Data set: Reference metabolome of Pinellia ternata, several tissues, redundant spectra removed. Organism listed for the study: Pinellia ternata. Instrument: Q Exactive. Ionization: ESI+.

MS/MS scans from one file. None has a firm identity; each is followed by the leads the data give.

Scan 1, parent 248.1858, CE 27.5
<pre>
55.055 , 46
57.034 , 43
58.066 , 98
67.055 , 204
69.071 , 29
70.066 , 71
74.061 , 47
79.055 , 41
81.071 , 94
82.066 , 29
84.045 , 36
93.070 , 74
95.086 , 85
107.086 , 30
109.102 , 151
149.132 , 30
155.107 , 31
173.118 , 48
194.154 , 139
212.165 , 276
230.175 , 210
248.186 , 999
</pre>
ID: Ion C12H26NO4+, likely [M+H]+ of C12H25NO4; structure open.
Peaks:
55.055 = C4H7+
57.034 = C3H5O+
58.066 = C3H8N+
67.055 = C5H7+
69.071 = C5H9+
70.066 = C4H8N+
74.061 = C3H8NO+
79.055 = C6H7+
81.071 = C6H9+
82.066 = C5H8N+
84.045 = C4H6NO+
93.070 = C7H9+
95.086 = C7H11+
107.086 = C8H11+
109.102 = C8H13+
149.132 = C11H17+ loss of CH9NO4
155.107 = C9H15O2+ loss of C3H11NO2
173.118 = C9H17O3+ loss of C3H9NO
194.154 = C12H20NO+ loss of 3 H2O
212.165 = C12H22NO2+ loss of 2 H2O
230.175 = C12H24NO3+ loss of H2O
248.186 = C12H26NO4+ precursor

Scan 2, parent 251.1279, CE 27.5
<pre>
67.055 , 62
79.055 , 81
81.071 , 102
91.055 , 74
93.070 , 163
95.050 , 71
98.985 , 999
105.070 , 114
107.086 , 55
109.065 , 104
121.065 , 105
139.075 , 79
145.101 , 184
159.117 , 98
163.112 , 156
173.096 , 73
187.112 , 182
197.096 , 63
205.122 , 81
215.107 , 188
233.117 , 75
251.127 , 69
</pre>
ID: Ion formula C14H19O4+; adduct and structure open.
Peaks:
67.055 = C5H7+
79.055 = C6H7+
81.071 = C6H9+
91.055 = C7H7+
93.070 = C7H9+
95.050 = C6H7O+
105.070 = C8H9+
107.086 = C8H11+
109.065 = C7H9O+
121.065 = C8H9O+
139.075 = C8H11O2+
145.101 = C11H13+
159.117 = C12H15+ loss of C2H4O4
163.112 = C11H15O+ loss of C3H4O3
173.096 = C12H13O+ loss of C2H6O3
187.112 = C13H15O+ loss of CH2O2 + H2O
197.096 = C14H13O+ loss of 3 H2O
205.122 = C13H17O2+ loss of CH2O2
215.107 = C14H15O2+ loss of 2 H2O
233.117 = C14H17O3+ loss of H2O
251.127 = C14H19O4+ precursor

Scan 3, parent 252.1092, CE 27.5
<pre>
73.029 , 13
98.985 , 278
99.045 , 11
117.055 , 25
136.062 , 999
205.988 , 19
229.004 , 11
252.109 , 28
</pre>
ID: Tentatively Deoxyadenosine, Nc1ncnc2c1ncn2C1CC(O)C(CO)O1 (C10H13N5O3, [M+H]+).
Peaks:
136.062 = C5H6N5+
252.109 = C10H14N5O3+ precursor
Chance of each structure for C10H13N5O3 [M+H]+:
Deoxyadenosine, Nc1ncnc2c1ncn2C1CC(O)C(CO)O1: 0.54
5'-deoxyadenosine, CC1OC(n2cnc3c(N)ncnc32)C(O)C1O: 0.05
other: 0.41

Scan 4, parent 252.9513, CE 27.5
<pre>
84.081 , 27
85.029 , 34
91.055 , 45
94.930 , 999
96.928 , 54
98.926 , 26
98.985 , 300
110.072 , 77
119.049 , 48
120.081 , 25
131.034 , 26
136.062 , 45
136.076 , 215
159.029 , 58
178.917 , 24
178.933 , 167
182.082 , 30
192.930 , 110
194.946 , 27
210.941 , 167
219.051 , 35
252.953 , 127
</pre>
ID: Reads as inorganic or metal-containing ion.

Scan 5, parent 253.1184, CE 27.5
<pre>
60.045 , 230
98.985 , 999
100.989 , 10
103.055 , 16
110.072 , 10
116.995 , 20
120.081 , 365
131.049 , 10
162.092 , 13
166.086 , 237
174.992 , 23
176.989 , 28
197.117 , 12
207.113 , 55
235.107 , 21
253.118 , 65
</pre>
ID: Ion formula C12H17N2O4+; adduct and structure open. Some main peaks are unassigned, so the spectrum may be mixed.

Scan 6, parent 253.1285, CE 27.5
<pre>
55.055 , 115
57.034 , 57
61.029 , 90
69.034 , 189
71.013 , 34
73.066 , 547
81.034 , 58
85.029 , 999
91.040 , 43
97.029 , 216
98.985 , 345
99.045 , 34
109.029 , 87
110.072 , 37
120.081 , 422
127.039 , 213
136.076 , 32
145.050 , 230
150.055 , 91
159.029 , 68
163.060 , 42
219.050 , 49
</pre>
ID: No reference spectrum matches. No confident formula. Mass differences fit C6H12O6 to 73.066. Fragments with one fitting formula: 120.081 C8H10N+. Possible markers: 120.081 (phenylalanine immonium).

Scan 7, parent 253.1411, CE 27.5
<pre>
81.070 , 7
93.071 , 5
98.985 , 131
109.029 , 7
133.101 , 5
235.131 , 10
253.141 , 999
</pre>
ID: Ion C12H22NaO4+, likely [M+Na]+ of C12H22O4; structure open.
Peaks:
81.070 = C6H9+
109.029 = C6H5O2+
235.131 = C12H20NaO3+ loss of H2O
253.141 = C12H22NaO4+ precursor

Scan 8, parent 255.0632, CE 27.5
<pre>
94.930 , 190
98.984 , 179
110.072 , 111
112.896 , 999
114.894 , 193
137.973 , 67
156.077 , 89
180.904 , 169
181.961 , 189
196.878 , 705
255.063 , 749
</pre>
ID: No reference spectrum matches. No confident formula. Fragments with one fitting formula: 110.072 C5H8N3+.

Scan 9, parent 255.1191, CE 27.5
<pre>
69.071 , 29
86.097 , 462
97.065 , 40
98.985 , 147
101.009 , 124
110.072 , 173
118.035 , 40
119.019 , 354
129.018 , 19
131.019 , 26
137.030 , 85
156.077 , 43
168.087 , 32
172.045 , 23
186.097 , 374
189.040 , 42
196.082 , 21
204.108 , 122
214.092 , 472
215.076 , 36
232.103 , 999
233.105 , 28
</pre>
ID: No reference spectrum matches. No confident formula. Fragments with one fitting formula: 110.072 C5H8N3+. Possible markers: 110.072 (histidine immonium).

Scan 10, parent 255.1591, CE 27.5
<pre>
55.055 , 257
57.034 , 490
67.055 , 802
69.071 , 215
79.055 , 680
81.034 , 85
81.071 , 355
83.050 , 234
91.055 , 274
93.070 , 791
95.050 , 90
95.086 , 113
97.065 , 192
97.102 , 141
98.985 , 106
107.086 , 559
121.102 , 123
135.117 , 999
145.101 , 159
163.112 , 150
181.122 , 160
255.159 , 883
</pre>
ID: Ion C14H23O4+, likely [M+H]+ of C14H22O4; structure open.
Peaks:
55.055 = C4H7+
57.034 = C3H5O+
67.055 = C5H7+
69.071 = C5H9+
79.055 = C6H7+
81.034 = C5H5O+
81.071 = C6H9+
83.050 = C5H7O+
91.055 = C7H7+
93.070 = C7H9+
95.050 = C6H7O+
95.086 = C7H11+
97.065 = C6H9O+
97.102 = C7H13+
107.086 = C8H11+
121.102 = C9H13+
135.117 = C10H15+
145.101 = C11H13+
163.112 = C11H15O+ loss of C3H8O3
181.122 = C11H17O2+ loss of C3H6O2
255.159 = C14H23O4+ precursor

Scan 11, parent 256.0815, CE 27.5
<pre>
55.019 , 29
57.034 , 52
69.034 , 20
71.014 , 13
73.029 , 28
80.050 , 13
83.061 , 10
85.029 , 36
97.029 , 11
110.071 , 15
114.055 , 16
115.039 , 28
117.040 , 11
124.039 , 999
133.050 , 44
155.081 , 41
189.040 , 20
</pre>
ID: Likely ribosylnicotinic acid, O=C([O-])c1ccc[n+](C2OC(CO)C(O)C2O)c1 (C11H14NO6, [M]+). Likely class: Organooxygen compounds.
Peaks:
57.034 = C3H5O+
124.039 = C6H6NO2+ (*[n+]1cccc(C(=O)[O-])c1)
133.050 = C5H9O4+ (*C1OC(CO)C(O)C1O)
Chance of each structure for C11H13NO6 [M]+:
ribosylnicotinic acid, O=C([O-])c1ccc[n+](C2OC(CO)C(O)C2O)c1: 0.82
other: 0.18

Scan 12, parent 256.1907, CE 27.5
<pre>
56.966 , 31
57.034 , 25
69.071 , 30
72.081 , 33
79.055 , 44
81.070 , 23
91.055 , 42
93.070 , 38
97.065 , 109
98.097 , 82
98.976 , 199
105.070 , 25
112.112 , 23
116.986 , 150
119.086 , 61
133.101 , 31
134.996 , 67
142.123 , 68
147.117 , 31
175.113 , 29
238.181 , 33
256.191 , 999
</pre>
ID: Ion formula C14H26NO3+; adduct and structure open.
Peaks:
57.034 = C3H5O+
69.071 = C5H9+
72.081 = C4H10N+
79.055 = C6H7+
81.070 = C6H9+
91.055 = C7H7+
93.070 = C7H9+
97.065 = C6H9O+
98.097 = C6H12N+
105.070 = C8H9+
112.112 = C7H14N+
119.086 = C9H11+
133.101 = C10H13+
142.123 = C8H16NO+
147.117 = C11H15+
175.113 = C12H15O+ loss of C2H11NO2
238.181 = C14H24NO2+ loss of H2O
256.191 = C14H26NO3+ precursor

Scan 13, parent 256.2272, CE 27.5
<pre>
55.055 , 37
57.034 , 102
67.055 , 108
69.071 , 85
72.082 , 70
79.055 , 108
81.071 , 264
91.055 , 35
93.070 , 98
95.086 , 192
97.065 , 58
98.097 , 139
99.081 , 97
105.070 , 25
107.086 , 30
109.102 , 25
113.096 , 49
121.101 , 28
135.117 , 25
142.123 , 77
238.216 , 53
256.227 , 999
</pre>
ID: Ion C15H30NO2+, likely [M+H]+ of C15H29NO2; structure open.
Peaks:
55.055 = C4H7+
57.034 = C3H5O+
67.055 = C5H7+
69.071 = C5H9+
72.082 = C4H10N+
79.055 = C6H7+
81.071 = C6H9+
91.055 = C7H7+
93.070 = C7H9+
95.086 = C7H11+
97.065 = C6H9O+
98.097 = C6H12N+
99.081 = C6H11O+
105.070 = C8H9+
107.086 = C8H11+
109.102 = C8H13+
113.096 = C7H13O+
121.101 = C9H13+
135.117 = C10H15+
142.123 = C8H16NO+
238.216 = C15H28NO+ loss of H2O
256.227 = C15H30NO2+ precursor

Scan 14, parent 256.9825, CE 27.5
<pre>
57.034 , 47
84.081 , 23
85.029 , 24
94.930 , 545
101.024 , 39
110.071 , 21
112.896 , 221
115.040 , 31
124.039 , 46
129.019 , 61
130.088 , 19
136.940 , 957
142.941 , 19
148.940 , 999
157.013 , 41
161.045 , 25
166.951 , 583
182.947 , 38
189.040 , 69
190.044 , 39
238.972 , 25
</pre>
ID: Reads as inorganic or metal-containing ion.

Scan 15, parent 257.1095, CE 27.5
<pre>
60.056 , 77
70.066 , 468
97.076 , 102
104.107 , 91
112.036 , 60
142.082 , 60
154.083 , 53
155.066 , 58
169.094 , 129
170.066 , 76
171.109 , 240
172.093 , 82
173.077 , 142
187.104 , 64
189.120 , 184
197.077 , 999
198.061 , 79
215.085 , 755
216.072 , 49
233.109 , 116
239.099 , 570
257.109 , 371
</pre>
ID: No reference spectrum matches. No confident formula. Mass differences fit H2O to 239.099, C3H2O3 to 171.109. Fragments with one fitting formula: 104.107 C5H14NO+, 97.076 C5H9N2+.
